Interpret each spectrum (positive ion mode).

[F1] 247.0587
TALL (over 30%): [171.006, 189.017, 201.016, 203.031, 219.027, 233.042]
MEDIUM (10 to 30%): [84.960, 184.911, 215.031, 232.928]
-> Precursor loses C2H4 to 219.027, C2H6O to 201.016. RT = 855 s CE 32.

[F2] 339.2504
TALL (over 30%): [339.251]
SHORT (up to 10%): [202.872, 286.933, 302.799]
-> Tentative composition C18H36NaO4+. RT = 856 s CE 32.

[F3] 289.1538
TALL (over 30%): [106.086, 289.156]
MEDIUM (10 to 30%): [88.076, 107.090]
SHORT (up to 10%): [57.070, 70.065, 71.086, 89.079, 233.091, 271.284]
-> Fragments with one fitting formula: 106.086 C4H12NO2+, 88.076 C4H10NO+, 71.086 C5H11+, 70.065 C4H8N+, 57.070 C4H9+. The spectrum may be mixed. RT = 860 s CE 32.

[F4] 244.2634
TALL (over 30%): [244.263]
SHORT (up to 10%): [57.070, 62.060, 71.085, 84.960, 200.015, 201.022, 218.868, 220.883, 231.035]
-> C15H34NO+; most likely C15H33NO as [M+H]+. No structure assigned. The spectrum may be mixed. RT = 855 s CE 32.

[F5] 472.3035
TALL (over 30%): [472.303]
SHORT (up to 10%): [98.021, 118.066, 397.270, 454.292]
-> Tentatively glycodeoxycholic acid, CC(CCC(=O)NCC(=O)O)C1CCC2C3CCC4CC(O)CCC4(C)C3CC(O)C12C (C26H43NO5, [M+Na]+). Likely class: Steroids and steroid derivatives. Confidence 0.51. RT = 859 s CE 32.
Assigned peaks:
  98.021 = C2H5NNaO2+
  118.066 = C8H8N+
  397.270 = C24H38NaO3+ (C2H5NO2 lost)
  454.292 = C26H41NNaO4+ (H2O lost)
  472.303 = C26H43NNaO5+ (precursor)
Candidates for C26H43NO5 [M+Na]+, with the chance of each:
  glycodeoxycholic acid, CC(CCC(=O)NCC(=O)O)C1CCC2C3CCC4CC(O)CCC4(C)C3CC(O)C12C, p=51%
  CC(CCC(=O)NCC(=O)O)C1CCC2C3C(O)CC4CCCCC4(C)C3CC(O)C12C (in silico), p=5%
  Glycohyodeoxycholic acid, CC(CCC(=O)NCC(=O)O)C1CCC2C3CC(O)C4CC(O)CCC4(C)C3CCC12C, p=4%
  none of these, p=40%

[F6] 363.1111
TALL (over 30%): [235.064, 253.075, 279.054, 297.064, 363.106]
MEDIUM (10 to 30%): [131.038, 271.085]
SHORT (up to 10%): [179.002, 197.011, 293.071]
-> Reads as metal adduct ion. Confidence 0.61. RT = 864 s CE 32.

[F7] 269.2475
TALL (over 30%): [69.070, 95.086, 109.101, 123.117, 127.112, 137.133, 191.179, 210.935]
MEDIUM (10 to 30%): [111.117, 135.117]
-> C17H33O2+; most likely C17H32O2 as [M+H]+. No structure assigned. Confidence 0.84. The spectrum may be mixed. RT = 861 s CE 32.
Assigned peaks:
  69.070 = C5H9+
  95.086 = C7H11+ (C10H22O2 lost)
  109.101 = C8H13+ (C9H20O2 lost)
  111.117 = C8H15+ (C9H18O2 lost)
  123.117 = C9H15+ (C8H18O2 lost)
  127.112 = C8H15O+ (C9H18O lost)
  135.117 = C10H15+ (C7H18O2 lost)
  137.133 = C10H17+ (C7H16O2 lost)
  191.179 = C14H23+ (C3H10O2 lost)
Candidates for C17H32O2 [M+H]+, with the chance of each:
  CC(O)CC1C(C)(O)CCC2C(C)(C)CCCC21C, p=16%
  none of these, p=84%

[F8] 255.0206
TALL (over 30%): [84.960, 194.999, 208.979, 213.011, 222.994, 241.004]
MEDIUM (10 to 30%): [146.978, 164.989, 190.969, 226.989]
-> Probably not a sample metabolite as such: calcium adduct ion, CaC6H15O6S+. Confidence 0.57. The spectrum may be mixed. RT = 853 s CE 32.

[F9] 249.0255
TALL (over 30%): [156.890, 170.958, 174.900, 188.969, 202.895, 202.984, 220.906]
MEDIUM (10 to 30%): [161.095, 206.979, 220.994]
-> Reads as inorganic or metal-containing ion. Confidence 0.80. The spectrum may be mixed. RT = 861 s CE 32.

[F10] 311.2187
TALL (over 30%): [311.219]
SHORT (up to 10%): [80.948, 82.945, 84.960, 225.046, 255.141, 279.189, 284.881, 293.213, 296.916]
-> Tentative composition C16H32NaO4+. This scan alone may not settle the call. RT = 853 s CE 32.

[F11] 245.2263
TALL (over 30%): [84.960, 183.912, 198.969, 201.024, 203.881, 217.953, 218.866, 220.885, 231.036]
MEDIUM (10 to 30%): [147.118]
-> Unassigned. The spectrum may be mixed. RT = 857 s CE 32.

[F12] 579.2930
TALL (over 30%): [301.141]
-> Tentative composition C32H44NaO8+. Confidence 0.86. RT = 864 s CE 32.
Assigned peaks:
  301.141 = C16H22NaO4+

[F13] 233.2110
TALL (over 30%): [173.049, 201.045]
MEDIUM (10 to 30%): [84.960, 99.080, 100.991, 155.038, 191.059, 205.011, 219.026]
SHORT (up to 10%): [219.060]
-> Tentative composition C13H29O3+. The call may need more than this one scan. Much of the strong signal is not assigned to this ion. The spectrum may be mixed. RT = 853 s CE 32.

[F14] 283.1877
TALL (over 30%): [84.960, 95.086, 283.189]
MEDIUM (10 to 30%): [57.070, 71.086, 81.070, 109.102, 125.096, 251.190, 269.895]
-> Fragments with one fitting formula: 81.070 C6H9+, 71.086 C5H11+, 57.070 C4H9+. RT = 853 s CE 32.

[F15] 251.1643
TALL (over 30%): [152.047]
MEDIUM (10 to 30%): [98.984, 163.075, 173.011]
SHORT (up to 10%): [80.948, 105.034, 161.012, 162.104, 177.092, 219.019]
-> Tentative composition C15H23O3+. Confidence 0.52. The spectrum may be mixed. RT = 857 s CE 32.
Assigned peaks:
  105.034 = C7H5O+ (C8H18O2 lost)
  152.047 = C8H8O3+•
  163.075 = C10H11O2+ (C5H12O lost)
  177.092 = C11H13O2+ (C4H10O lost)

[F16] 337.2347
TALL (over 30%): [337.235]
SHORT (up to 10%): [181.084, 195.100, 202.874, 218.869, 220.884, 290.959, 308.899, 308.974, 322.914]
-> The ion is C18H34NaO4+. This ion alone may not settle the call. RT = 856 s CE 32.

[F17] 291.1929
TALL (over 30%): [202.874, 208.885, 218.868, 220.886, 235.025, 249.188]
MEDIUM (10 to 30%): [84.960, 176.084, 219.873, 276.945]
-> The ion is C16H28NaO3+. This ion alone may not settle the call. The spectrum may be mixed. RT = 862 s CE 32.

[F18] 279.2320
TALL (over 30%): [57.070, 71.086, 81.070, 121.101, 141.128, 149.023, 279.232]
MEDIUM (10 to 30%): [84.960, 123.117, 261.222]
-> Tentative composition C18H31O2+. Confidence 0.78. The spectrum may be mixed. RT = 854 s CE 32.
Assigned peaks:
  57.070 = C4H9+
  71.086 = C5H11+
  81.070 = C6H9+ (C12H22O2 lost)
  121.101 = C9H13+ (C9H18O2 lost)
  123.117 = C9H15+ (C9H16O2 lost)
  141.128 = C9H17O+ (C9H14O lost)
  261.222 = C18H29O+ (H2O lost)
  279.232 = C18H31O2+ (precursor)

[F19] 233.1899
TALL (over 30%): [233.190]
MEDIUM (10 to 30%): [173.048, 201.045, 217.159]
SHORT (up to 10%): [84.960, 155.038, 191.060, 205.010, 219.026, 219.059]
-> Tentative composition C16H25O+. The call may need more than this one scan. RT = 864 s CE 32.

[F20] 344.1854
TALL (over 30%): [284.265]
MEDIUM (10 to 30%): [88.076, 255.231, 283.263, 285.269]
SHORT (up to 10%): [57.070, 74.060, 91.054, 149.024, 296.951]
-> Tentative composition C20H26NO4+. Much of the strong signal is not assigned to this ion. The spectrum may be mixed. RT = 861 s CE 32.

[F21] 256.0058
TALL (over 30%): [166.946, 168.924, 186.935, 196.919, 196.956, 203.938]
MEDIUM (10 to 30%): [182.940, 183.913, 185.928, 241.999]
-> Reads as inorganic or metal-containing ion. Confidence 0.80. The spectrum may be mixed. RT = 853 s CE 32.

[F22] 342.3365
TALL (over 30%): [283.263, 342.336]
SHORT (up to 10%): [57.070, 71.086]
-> Tentatively hexadecanoylcholine, CCCCCCCCCCCCCCCC(=O)OCC[N+](C)(C)C or a related isomer (C21H44NO2, [M]+). Likely class: Organonitrogen compounds. Confidence 0.52. RT = 859 s CE 32.
Assigned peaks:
  283.263 = C18H35O2+ (C3H9N lost)
  342.336 = C21H44NO2+ (precursor)
Candidates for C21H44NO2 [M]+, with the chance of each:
  hexadecanoylcholine, CCCCCCCCCCCCCCCC(=O)OCC[N+](C)(C)C, p=42%
  none of these, p=58%

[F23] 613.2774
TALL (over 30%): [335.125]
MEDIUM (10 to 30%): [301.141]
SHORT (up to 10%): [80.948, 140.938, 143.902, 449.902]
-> Formula candidates: C35H42NaO8+ 0.19. RT = 860 s CE 32.

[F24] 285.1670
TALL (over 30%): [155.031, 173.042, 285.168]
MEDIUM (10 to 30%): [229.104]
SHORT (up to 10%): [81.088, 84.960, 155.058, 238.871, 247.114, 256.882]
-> Precursor loses C4H8 to 229.104. Formula candidates: C13H26NaO5+ 0.11. RT = 864 s CE 32.

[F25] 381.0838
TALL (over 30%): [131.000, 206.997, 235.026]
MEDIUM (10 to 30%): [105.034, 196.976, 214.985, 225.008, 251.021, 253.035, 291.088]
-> Precursor loses C6H10O4 to 235.026. RT = 864 s CE 32.

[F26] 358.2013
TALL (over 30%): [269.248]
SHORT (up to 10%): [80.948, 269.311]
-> Tentative composition C21H28NO4+. Much of the strong signal is not assigned to this ion. RT = 860 s CE 32.

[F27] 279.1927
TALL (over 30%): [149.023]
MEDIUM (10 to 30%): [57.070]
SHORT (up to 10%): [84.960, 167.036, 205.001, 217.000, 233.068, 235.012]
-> The ion is C15H28NaO3+. This ion alone may not settle the call. The spectrum may be mixed. RT = 860 s CE 32.

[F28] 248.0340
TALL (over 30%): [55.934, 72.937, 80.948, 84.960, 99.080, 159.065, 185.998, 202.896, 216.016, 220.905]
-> Reads as inorganic or metal-containing ion. Confidence 0.80. The spectrum may be mixed. RT = 853 s CE 32.

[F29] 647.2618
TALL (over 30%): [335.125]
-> Tentative composition C38H40NaO8+. Confidence 0.60. RT = 860 s CE 32.
Assigned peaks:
  335.125 = C19H20NaO4+

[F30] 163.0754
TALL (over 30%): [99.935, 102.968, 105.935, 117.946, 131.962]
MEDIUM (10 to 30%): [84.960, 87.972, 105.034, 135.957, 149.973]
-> The ion is C10H11O2+. May be an in-source fragment. Much of the strong signal is not assigned to this ion. The spectrum may be mixed. RT = 854 s CE 32.

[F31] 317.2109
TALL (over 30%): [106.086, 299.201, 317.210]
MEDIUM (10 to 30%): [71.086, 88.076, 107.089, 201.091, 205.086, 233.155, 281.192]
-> Precursor loses H2O to 299.201. Fragments with one fitting formula: 106.086 C4H12NO2+, 88.076 C4H10NO+, 71.086 C5H11+. The spectrum may be mixed. RT = 853 s CE 32.

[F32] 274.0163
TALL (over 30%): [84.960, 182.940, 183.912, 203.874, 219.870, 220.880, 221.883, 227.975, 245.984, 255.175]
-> Reads as inorganic or metal-containing ion. Confidence 0.80. RT = 863 s CE 32.

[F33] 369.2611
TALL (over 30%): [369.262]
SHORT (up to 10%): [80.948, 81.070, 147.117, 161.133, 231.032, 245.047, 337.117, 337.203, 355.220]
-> Fragments with one fitting formula: 161.133 C12H17+, 147.117 C11H15+, 81.070 C6H9+. RT = 856 s CE 32.

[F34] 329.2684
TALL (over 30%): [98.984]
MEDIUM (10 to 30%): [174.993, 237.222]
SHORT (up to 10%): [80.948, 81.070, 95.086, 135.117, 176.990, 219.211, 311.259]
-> Tentative composition C19H37O4+. Much of the strong signal is not assigned to this ion. The spectrum may be mixed. RT = 857 s CE 32.

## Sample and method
Sample origin: Homo sapiens
Mass spectrometer: Thermo Q Exactive HF-X Orbitrap
Sample: material: seminal plasma; clinical group: normal semen quality; birth outcome: Not-live birth; chromatography: Reversed phase; Acquity UPLC HSS T3 C18 (100 x 2.1mm, 1.8um); seminal quality: NSQ
Data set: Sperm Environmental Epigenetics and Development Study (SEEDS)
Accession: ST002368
